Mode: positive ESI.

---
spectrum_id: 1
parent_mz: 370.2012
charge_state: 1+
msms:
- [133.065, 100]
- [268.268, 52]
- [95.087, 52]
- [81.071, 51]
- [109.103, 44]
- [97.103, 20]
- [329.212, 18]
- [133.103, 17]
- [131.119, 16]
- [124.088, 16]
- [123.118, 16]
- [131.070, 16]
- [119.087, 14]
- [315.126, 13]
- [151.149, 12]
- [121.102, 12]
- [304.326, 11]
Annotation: Best ion formula, uncertain: C22H28NO4+. This ion alone may not settle the call. Retention time: 5.3 min.

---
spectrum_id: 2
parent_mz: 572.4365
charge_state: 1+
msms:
- [119.086, 100, "C9H11+"]
- [89.060, 71, "C4H9O2+"]
- [133.086, 37, "C6H13O3+"]
- [85.102, 10, "C6H13+"]
- [133.079, 6]
- [221.139, 6, "C10H21O5+"]
- [185.193, 6]
- [141.837, 5]
- [441.012, 5]
- [115.040, 5, "C5H7O3+"]
Annotation: Likely formula C28H58O10 ([M+NH4]+, ion C28H62NO10+). Estimated probability 0.74. Retention time: 5.3 min.
Ranked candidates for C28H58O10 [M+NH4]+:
CCCCCCCCCCOCCOCCOCCOCCOCCOCCOCCOCCOCCO (29%)
something else (71%)

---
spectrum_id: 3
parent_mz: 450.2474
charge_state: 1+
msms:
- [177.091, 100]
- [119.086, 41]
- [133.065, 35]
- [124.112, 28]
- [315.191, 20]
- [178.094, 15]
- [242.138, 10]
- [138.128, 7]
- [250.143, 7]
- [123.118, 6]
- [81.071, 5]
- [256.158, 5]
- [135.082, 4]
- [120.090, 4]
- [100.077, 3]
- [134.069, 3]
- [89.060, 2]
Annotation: Small ions: 138.128 C9H16N+, 124.112 C8H14N+, 119.086 C9H11+. No confident formula. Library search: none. Retention time: 5.3 min.

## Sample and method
Listed for the study as a whole: Homo sapiens, environmental samples
Acquired on: Orbitrap (Q-Exactive)
Preparation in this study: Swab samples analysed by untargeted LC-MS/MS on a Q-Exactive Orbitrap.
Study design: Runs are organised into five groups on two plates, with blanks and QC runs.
Sample metadata: material: swab
Repository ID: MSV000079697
